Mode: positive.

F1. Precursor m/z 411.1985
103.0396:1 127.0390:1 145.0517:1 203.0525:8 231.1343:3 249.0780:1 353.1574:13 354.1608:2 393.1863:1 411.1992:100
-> Ion C19H32NaO8+, likely [M+Na]+ of C19H32O8; structure open. Elutes at 2.9 min.

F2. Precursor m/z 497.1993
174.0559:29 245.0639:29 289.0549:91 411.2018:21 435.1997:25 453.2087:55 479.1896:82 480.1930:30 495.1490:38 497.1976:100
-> Ion C22H34NaO11+, likely [M+Na]+ of C22H34O11; structure open. A better scan would help confirm this. Elutes at 3.4 min.
Assigned peaks: 497.1976 C22H34NaO11+ precursor; 453.2087 C21H34NaO9+ (loss of CO2); 411.2018 C21H31O8+ (loss of CH3NaO3); 289.0549 C11H13O9+; 245.0639 C10H13O7+

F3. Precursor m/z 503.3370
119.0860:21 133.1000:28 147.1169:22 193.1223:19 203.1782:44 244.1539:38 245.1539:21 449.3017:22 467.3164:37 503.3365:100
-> Best ion formula, uncertain: C30H47O6+. Elutes at 4.5 min.
Assigned peaks: 503.3365 C30H47O6+ precursor; 449.3017 C30H41O3+ (loss of 3 H2O); 245.1539 C16H21O2+; 203.1782 C15H23+; 193.1223 C12H17O2+; 147.1169 C11H15+; 133.1000 C10H13+; 119.0860 C9H11+

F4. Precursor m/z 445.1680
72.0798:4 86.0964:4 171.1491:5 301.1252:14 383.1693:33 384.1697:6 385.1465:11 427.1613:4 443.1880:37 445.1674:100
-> Neutral losses: C2H4O2 to 385.1465. By mass alone: 171.1491 C9H19N2O+, 86.0964 C5H12N+, 72.0798 C4H10N+. Formula: undetermined. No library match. Elutes at 3.5 min.

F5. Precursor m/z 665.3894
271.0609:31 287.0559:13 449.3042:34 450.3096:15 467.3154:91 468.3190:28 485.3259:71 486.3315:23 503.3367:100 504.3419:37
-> Ion C36H57O11+, likely [M+H]+ of C36H56O11; structure open. Elutes at 4.5 min.
Assigned peaks: 503.3367 C30H47O6+; 485.3259 C30H45O5+; 467.3154 C30H43O4+

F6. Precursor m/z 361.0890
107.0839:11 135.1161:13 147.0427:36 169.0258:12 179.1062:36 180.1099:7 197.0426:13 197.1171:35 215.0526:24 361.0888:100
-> Tentatively 4-P-Coumaroylquinic acid, O=C(C=Cc1ccc(O)cc1)OC1C(O)CC(O)(C(=O)O)CC1O or a related isomer (C16H18O8, [M+Na]+). Elutes at 3.2 min.
Assigned peaks: 361.0888 C16H18NaO8+ precursor; 215.0526 C7H12NaO6+; 179.1062 C11H15O2+; 169.0258 C9H6NaO2+; 147.0427 C9H7O2+; 135.1161 C10H15+
Structure candidates for C16H18O8 [M+Na]+, most likely first: O=C(C=Cc1ccc(O)cc1)OC1CC(O)(C(=O)O)CC(O)C1O, p=0.24; 4-P-Coumaroylquinic acid, O=C(C=Cc1ccc(O)cc1)OC1C(O)CC(O)(C(=O)O)CC1O, p=0.13; O=C(C=Cc1ccc(O)cc1)OC(=O)C1(O)CC(O)C(O)C(O)C1, p=0.07; O=C(C=Cc1ccc(O)cc1)OC1(C(=O)O)CC(O)C(O)C(O)C1, p=0.04; none of these, p=0.52

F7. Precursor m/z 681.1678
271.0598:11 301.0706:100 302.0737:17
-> Tentatively Chrysoeriol 7-O-(6''-malonyl-apiosyl-glucoside), COc1cc(-c2cc(=O)c3c(O)cc(OC4OC(COC(=O)CC(=O)O)C(O)C(O)C4OC4OCC(O)(CO)C4O)cc3o2)ccc1O or a related isomer (C30H32O18, [M+H]+). Likely class: Flavonoids. Elutes at 4.2 min.
Assigned peaks: 301.0706 C16H13O6+; 271.0598 C15H11O5+

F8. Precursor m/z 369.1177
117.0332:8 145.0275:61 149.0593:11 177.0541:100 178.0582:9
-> [M+H]+ of C17H20O9; best candidate, uncertain: 3-O-Feruloylquinic acid, COc1cc(C=CC(=O)OC2CC(O)(C(=O)O)CC(O)C2O)ccc1O. Elutes at 3.5 min.
Assigned peaks: 177.0541 C10H9O3+; 149.0593 C9H9O2+; 145.0275 C9H5O2+; 117.0332 C8H5O+
Structure candidates for C17H20O9 [M+H]+, most likely first: 3-O-Feruloylquinic acid, COc1cc(C=CC(=O)OC2CC(O)(C(=O)O)CC(O)C2O)ccc1O, p=0.67; COc1ccc(C=CC(=O)OC2CC(O)(C(=O)O)CC(O)C2O)cc1O, p=0.08; 4-Feruloylquinic acid, COc1cc(C=CC(=O)OC2C(O)CC(O)(C(=O)O)CC2O)ccc1O, p=0.04; none of these, p=0.21

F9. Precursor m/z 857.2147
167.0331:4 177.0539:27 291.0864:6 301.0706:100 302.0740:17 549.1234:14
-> Ion C40H41O21+, likely [M+H]+ of C40H40O21; structure open. Likely class: Flavonoids. Elutes at 4.6 min.
Assigned peaks: 549.1234 C25H25O14+; 301.0706 C16H13O6+; 291.0864 C15H15O6+; 177.0539 C10H9O3+; 167.0331 C8H7O4+

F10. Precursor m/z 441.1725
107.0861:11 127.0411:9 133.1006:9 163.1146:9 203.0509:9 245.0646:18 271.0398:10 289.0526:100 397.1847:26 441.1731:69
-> Best ion formula, uncertain: C19H30NaO10+. Elutes at 3.7 min.
Assigned peaks: 441.1731 C19H30NaO10+ precursor; 289.0526 C9H14NaO9+; 245.0646 C10H13O7+; 133.1006 C10H13+; 107.0861 C8H11+

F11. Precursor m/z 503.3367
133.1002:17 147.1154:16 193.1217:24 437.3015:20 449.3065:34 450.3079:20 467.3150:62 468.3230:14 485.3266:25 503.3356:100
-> Best ion formula, uncertain: C30H47O6+. Elutes at 4.5 min.
Assigned peaks: 503.3356 C30H47O6+ precursor; 485.3266 C30H45O5+ (loss of H2O); 468.3230 C30H44O4+•; 467.3150 C30H43O4+ (loss of 2 H2O); 437.3015 C29H41O3+ (loss of CH6O3); 193.1217 C12H17O2+; 147.1154 C11H15+; 133.1002 C10H13+
Structure candidates for C30H46O6 [M+H]+, most likely first: CC1(C)CC2C3=CCC4C5(C)CC(O)C(O)C(C)(CO)C5CCC4(C)C3(C)CC(O)C23CC1OC3=O, p=0.14; none of these, p=0.86

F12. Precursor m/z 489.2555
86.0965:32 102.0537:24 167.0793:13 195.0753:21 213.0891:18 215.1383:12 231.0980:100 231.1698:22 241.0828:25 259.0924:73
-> Ion C21H37N4O9+, likely [M+H]+ of C21H36N4O9; structure open. Likely class: Polypeptides. Elutes at 3.1 min.
Assigned peaks: 259.0924 C10H15N2O6+; 241.0828 C13H11N3O2+•; 231.1698 C11H23N2O3+; 215.1383 C10H19N2O3+; 213.0891 C12H11N3O+•; 195.0753 C9H11N2O3+; 86.0965 C5H12N+
Structure candidates for C21H36N4O9 [M+H]+, most likely first: CC(C)CC(NC(=O)C(CCC(=O)O)NC(=O)C(N)CCC(=O)O)C(=O)NC(C(=O)O)C(C)C (in silico), p=0.08; CCC(C)C(NC(=O)C(CCC(=O)O)NC(=O)C(N)CCC(=O)O)C(=O)NC(C(=O)O)C(C)C (in silico), p=0.05; none of these, p=0.87

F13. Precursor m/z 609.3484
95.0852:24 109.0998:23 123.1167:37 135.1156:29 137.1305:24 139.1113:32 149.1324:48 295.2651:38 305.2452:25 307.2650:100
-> By mass alone: 149.1324 C11H17+, 139.1113 C9H15O+, 123.1167 C9H15+, 95.0852 C7H11+. Formula: undetermined. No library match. Elutes at 4.7 min.

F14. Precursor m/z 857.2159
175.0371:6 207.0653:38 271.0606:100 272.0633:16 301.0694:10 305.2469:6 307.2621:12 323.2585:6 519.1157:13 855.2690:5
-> Ion formula C40H41O21+; adduct and structure open. Elutes at 4.6 min.

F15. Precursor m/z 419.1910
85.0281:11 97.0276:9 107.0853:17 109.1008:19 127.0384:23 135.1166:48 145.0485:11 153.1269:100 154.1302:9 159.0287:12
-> Ion C19H31O10+, likely [M+H]+ of C19H30O10; structure open. Elutes at 3.8 min.
Assigned peaks: 159.0287 C6H7O5+; 153.1269 C10H17O+; 145.0485 C6H9O4+; 135.1166 C10H15+; 127.0384 C6H7O3+; 109.1008 C8H13+; 107.0853 C8H11+; 97.0276 C5H5O2+; 85.0281 C4H5O2+
Structure candidates for C19H30O10 [M+H]+, most likely first: CC(C)C1=CC(OC2OC(COC(=O)CC(=O)O)C(O)C(O)C2O)C(C)(O)CC1, p=0.13; CC(C)C1=C(OC2OC(COC(=O)CC(=O)O)C(O)C(O)C2O)CC(C)(O)CC1, p=0.05; none of these, p=0.82

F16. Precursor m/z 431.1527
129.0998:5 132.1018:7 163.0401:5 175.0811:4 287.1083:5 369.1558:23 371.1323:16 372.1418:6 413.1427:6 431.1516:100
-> Neutral losses: H2O to 413.1427, C2H4O2 to 371.1323. By mass alone: 132.1018 C6H14NO2+. Formula: undetermined. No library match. Elutes at 2.4 min.

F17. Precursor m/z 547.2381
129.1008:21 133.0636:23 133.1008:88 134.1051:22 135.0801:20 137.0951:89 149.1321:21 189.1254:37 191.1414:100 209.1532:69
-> By mass alone: 149.1321 C11H17+, 135.0801 C9H11O+, 133.1008 C10H13+. Formula: undetermined. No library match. Elutes at 3.8 min.

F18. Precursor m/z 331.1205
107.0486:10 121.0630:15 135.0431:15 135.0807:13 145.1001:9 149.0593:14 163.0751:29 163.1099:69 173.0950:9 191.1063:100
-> By mass alone: 145.1001 C11H13+, 135.0807 C9H11O+, 107.0486 C7H7O+. Formula: undetermined. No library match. Elutes at 3.7 min.

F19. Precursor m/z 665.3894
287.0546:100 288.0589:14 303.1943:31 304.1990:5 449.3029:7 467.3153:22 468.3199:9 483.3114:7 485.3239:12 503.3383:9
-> Ion C36H57O11+, likely [M+H]+ of C36H56O11; structure open. Elutes at 4.7 min.
Assigned peaks: 485.3239 C30H45O5+; 467.3153 C30H43O4+; 303.1943 C19H27O3+; 287.0546 C15H11O6+

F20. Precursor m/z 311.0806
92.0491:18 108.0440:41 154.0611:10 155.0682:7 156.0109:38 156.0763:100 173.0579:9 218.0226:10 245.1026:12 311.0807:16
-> Likely Sulfadimethoxine, COc1cc(NS(=O)(=O)c2ccc(N)cc2)nc(OC)n1 (C12H14N4O4S, [M+H]+). Likely class: Benzene and substituted derivatives. Elutes at 4.4 min.
Assigned peaks: 311.0807 C12H15N4O4S+ precursor; 245.1026 C12H13N4O2+ (loss of H2O2S); 218.0226 C6H8N3O4S+ (*S(=O)(=O)Nc1cc(OC)nc(OC)n1); 156.0763 C6H10N3O2+ (*Nc1cc(OC)nc(OC)n1); 156.0109 C6H6NO2S+ (*S(=O)(=O)c1ccc(N)cc1); 154.0611 C6H8N3O2+ (*Nc1cc(OC)nc(OC)n1); 108.0440 C6H6NO+; 92.0491 C6H6N+ (*c1ccc(N)cc1)
Structure candidates for C12H14N4O4S [M+H]+, most likely first: Sulfadimethoxine, COc1cc(NS(=O)(=O)c2ccc(N)cc2)nc(OC)n1, p=0.79; sulphamoprine, COc1cc(OC)nc(NS(=O)(=O)c2ccc(N)cc2)n1, p=0.09; Sulfadoxine, COc1ncnc(NS(=O)(=O)c2ccc(N)cc2)c1OC, p=0.05; none of these, p=0.07

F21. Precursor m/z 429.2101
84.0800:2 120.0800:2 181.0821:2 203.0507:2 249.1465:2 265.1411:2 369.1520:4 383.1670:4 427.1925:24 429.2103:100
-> Neutral losses: C2H6O to 383.1670. By mass alone: 120.0800 C8H10N+, 84.0800 C5H10N+. Formula: undetermined. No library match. Elutes at 2.8 min.

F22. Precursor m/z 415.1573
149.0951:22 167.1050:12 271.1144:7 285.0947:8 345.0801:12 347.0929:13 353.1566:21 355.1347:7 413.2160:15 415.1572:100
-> Neutral losses: C2H4O2 to 355.1347. Formula: undetermined. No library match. Elutes at 3.7 min.

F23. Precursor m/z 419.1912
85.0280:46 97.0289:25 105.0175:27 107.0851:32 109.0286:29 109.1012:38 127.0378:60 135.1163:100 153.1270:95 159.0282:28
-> Ion C19H31O10+, likely [M+H]+ of C19H30O10; structure open. Elutes at 3.9 min.
Assigned peaks: 159.0282 C6H7O5+; 153.1270 C10H17O+; 135.1163 C10H15+; 127.0378 C6H7O3+; 109.1012 C8H13+; 109.0286 C6H5O2+; 107.0851 C8H11+; 105.0175 C3H5O4+; 97.0289 C5H5O2+; 85.0280 C4H5O2+
Structure candidates for C19H30O10 [M+H]+, most likely first: CC(C)C1=CC(OC2OC(COC(=O)CC(=O)O)C(O)C(O)C2O)C(C)(O)CC1, p=0.13; CC(C)C1=C(OC2OC(COC(=O)CC(=O)O)C(O)C(O)C2O)CC(C)(O)CC1, p=0.05; none of these, p=0.82

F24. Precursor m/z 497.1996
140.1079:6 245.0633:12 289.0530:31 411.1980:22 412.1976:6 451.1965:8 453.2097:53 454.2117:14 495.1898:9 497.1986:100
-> Ion C22H34NaO11+, likely [M+Na]+ of C22H34O11; structure open. Elutes at 3.6 min.
Assigned peaks: 497.1986 C22H34NaO11+ precursor; 453.2097 C21H34NaO9+ (loss of CO2); 411.1980 C19H32NaO8+ (loss of C3H2O3); 289.0530 C9H14NaO9+; 245.0633 C8H14NaO7+

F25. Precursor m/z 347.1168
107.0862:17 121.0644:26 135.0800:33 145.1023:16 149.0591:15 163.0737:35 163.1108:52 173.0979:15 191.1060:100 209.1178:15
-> Best ion formula, uncertain: C18H20ClN2O3+. Elutes at 3.1 min.
Assigned peaks: 191.1060 C12H15O2+; 163.1108 C11H15O+; 149.0591 C9H9O2+; 135.0800 C9H11O+; 121.0644 C8H9O+
Structure candidates for C18H19ClN2O3 [M+H]+, most likely first: CCOc1cc2c(cc1CNC(=O)c1cc(Cl)ccn1)OC(C)C2 (in silico), p=0.12; none of these, p=0.88

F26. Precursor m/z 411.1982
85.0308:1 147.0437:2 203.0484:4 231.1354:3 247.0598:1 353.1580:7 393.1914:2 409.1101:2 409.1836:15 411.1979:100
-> Best ion formula, uncertain: C19H32NaO8+. Elutes at 3.3 min.

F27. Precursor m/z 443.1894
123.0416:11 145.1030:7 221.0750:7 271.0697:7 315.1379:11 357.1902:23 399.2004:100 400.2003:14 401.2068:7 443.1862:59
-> Ion formula C19H32NaO10+; adduct and structure open. A better scan would help confirm this. Elutes at 4.7 min.

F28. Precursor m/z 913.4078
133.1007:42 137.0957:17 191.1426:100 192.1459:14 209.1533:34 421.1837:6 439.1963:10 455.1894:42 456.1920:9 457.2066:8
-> Best ion formula, uncertain: C44H65O20+. Elutes at 4.2 min.
Assigned peaks: 457.2066 C22H33O10+; 455.1894 C22H31O10+; 439.1963 C22H31O9+; 421.1837 C22H29O8+; 209.1533 C13H21O2+; 191.1426 C13H19O+; 137.0957 C9H13O+; 133.1007 C10H13+

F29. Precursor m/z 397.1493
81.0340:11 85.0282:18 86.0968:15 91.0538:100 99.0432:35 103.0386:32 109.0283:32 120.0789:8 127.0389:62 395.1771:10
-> By mass alone: 127.0389 C6H7O3+, 109.0283 C6H5O2+, 103.0386 C4H7O3+, 91.0538 C7H7+, 86.0968 C5H12N+, 85.0282 C4H5O2+. Possible markers: 91.0538 (benzyl or tropylium). Formula: undetermined. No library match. Elutes at 3.8 min.

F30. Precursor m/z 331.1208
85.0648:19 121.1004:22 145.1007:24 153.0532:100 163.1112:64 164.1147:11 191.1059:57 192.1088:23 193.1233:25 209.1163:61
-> Best ion formula, uncertain: C15H23O6S+. Elutes at 4.5 min.
Assigned peaks: 209.1163 C12H17O3+; 191.1059 C12H15O2+; 163.1112 C11H15O+; 153.0532 C8H9O3+; 145.1007 C11H13+; 121.1004 C9H13+; 85.0648 C5H9O+

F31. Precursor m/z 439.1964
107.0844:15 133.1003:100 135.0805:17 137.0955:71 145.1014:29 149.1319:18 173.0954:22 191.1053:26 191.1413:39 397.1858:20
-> Ion formula C22H31O9+; adduct and structure open. A better scan would help confirm this. Elutes at 4.2 min.
Assigned peaks: 397.1858 C20H29O8+ (loss of C2H2O); 191.1053 C12H15O2+; 173.0954 C12H13O+; 149.1319 C11H17+; 145.1014 C11H13+; 137.0955 C9H13O+; 135.0805 C9H11O+; 133.1003 C10H13+; 107.0844 C8H11+

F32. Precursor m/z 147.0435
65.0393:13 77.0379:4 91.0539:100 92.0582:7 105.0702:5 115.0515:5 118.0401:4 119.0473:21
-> Best ion formula, uncertain: C9H7O2+. The call may need more than this one scan. Elutes at 3.2 min.
Assigned peaks: 91.0539 C7H7+ (loss of C2O2); 77.0379 C6H5+ (loss of C3H2O2); 65.0393 C5H5+ (loss of C4H2O2)

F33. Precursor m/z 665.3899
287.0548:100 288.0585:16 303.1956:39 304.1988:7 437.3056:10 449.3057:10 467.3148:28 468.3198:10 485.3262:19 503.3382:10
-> Ion C36H57O11+, likely [M+H]+ of C36H56O11; structure open. Elutes at 4.7 min.
Assigned peaks: 485.3262 C30H45O5+; 467.3148 C30H43O4+; 437.3056 C29H41O3+; 303.1956 C19H27O3+; 287.0548 C15H11O6+

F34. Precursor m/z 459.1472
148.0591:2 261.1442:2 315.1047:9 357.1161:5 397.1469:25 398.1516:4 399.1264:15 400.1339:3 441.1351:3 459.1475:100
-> Ion C18H28NaO12+, likely [M+Na]+ of C18H28O12; structure open. Elutes at 3.0 min.
Assigned peaks: 459.1475 C18H28NaO12+ precursor; 441.1351 C18H26NaO11+ (loss of H2O); 397.1469 C17H26NaO9+ (loss of CH2O3); 315.1047 C12H20NaO8+; 261.1442 C14H22NaO3+

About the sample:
Species named by the depositors: Homo sapiens
Instrument: maXis
Material: celery
Method: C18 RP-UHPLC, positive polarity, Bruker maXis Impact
Extract: ethanol
Dataset: CIAO C18-LC-MS/MS Positive Polarity
Repository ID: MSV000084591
